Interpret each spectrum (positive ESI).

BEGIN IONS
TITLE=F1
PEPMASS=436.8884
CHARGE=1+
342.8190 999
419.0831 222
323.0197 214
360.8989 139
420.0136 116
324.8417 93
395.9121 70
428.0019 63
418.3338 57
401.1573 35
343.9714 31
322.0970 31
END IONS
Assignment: Reads as inorganic or metal-containing ion. This scan alone may not settle the call. Elutes at 350 s.

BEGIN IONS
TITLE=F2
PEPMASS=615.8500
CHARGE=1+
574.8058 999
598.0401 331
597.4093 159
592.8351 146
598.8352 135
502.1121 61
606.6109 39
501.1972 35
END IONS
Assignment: Reads as inorganic or metal-containing ion. This scan alone may not settle the call. Elutes at 351 s.

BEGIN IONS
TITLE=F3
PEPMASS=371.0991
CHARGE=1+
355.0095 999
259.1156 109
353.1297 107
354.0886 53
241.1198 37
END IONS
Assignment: Reads as siloxane background ion. This scan alone may not settle the call. Elutes at 354 s.

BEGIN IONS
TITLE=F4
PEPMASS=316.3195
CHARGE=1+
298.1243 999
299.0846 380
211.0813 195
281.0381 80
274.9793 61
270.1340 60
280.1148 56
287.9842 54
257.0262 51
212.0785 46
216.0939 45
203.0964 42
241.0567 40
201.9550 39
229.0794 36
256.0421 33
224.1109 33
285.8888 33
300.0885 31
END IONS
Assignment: Ion formula probably C19H42NO2+. Some main peaks are unassigned, so the spectrum may be mixed. Elutes at 360 s.

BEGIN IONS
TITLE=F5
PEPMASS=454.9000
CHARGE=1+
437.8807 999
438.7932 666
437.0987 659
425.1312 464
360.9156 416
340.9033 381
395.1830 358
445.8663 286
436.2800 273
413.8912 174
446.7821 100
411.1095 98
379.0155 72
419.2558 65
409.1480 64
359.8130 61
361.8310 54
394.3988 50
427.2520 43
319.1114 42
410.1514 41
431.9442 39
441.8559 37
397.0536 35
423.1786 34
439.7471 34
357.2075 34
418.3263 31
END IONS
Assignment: Reads as inorganic or metal-containing ion. This scan alone may not settle the call. Elutes at 363 s.

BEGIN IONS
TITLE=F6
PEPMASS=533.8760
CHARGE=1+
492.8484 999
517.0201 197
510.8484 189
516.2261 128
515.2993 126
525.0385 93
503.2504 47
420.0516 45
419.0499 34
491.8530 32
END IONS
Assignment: Reads as inorganic or metal-containing ion. This scan alone may not settle the call. Elutes at 365 s.

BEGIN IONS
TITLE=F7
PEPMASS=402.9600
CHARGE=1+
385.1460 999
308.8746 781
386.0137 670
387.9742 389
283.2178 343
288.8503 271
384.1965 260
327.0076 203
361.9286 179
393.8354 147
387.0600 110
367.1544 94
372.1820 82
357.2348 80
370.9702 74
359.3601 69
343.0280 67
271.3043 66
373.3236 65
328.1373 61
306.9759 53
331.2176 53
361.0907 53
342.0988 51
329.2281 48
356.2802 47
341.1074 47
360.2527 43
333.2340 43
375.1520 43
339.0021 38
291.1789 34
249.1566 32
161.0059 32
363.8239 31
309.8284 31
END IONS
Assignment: Reads as inorganic or metal-containing ion. This scan alone may not settle the call. Elutes at 368 s.

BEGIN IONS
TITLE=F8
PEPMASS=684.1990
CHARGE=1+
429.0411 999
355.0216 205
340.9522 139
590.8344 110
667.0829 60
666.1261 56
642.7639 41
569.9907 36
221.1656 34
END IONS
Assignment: Reads as siloxane background ion. This scan alone may not settle the call. Elutes at 377 s.

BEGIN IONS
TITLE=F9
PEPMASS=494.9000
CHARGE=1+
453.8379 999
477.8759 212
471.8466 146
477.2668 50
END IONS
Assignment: Reads as inorganic or metal-containing ion. This scan alone may not settle the call. Elutes at 381 s.

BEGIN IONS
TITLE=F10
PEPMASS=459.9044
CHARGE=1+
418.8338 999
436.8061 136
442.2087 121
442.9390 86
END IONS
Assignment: Reads as inorganic or metal-containing ion. This scan alone may not settle the call. Elutes at 384 s.

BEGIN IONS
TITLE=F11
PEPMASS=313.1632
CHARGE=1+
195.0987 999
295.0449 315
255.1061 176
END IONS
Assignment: Ion formula probably C16H25O6+. This scan alone may not settle the call. Some main peaks are unassigned, so the spectrum may be mixed. Elutes at 389 s.

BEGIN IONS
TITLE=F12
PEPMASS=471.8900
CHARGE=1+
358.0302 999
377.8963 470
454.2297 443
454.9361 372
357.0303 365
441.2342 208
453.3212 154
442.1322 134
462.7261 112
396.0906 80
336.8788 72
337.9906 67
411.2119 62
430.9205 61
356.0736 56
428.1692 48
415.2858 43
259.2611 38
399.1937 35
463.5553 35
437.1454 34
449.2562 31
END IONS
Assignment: Reads as inorganic or metal-containing ion. This scan alone may not settle the call. Elutes at 394 s.

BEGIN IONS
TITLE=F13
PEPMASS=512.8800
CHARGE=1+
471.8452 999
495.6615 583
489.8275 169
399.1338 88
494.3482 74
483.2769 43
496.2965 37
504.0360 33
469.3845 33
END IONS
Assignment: Reads as inorganic or metal-containing ion. This scan alone may not settle the call. Elutes at 396 s.

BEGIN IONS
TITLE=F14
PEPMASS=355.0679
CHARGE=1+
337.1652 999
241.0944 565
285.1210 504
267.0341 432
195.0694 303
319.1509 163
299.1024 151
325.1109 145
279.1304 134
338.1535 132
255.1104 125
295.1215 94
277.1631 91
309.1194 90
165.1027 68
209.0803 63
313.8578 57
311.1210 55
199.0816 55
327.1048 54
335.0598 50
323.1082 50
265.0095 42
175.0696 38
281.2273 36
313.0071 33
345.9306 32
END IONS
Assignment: Reads as siloxane background ion. This scan alone may not settle the call. Elutes at 397 s.

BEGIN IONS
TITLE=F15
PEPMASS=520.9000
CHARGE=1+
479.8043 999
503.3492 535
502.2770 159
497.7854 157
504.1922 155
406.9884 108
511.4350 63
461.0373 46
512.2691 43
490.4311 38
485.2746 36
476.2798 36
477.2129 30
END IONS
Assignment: Reads as inorganic or metal-containing ion. This scan alone may not settle the call. Elutes at 399 s.

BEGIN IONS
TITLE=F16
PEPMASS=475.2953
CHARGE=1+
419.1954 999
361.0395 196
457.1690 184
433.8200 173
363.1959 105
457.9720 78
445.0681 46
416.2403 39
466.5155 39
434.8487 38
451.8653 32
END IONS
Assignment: Ion formula probably C28H44O4P+. This scan alone may not settle the call. Some main peaks are unassigned, so the spectrum may be mixed. Elutes at 415 s.

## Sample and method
Organism or sample type: Homo sapiens
MS platform: LTQ Orbitrap Velos
Preparation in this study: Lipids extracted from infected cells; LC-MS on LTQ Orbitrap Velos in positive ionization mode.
Sample: treatment: icSARS-CoV delta ORF6 mutant infection; material: cells; time: 0 h post-infection; strain: 2B4; dose: MOI 5; method: lipidomics, positive ionization, LTQ Orbitrap Velos
Project: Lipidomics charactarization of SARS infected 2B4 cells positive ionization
Tags: proteomics
MassIVE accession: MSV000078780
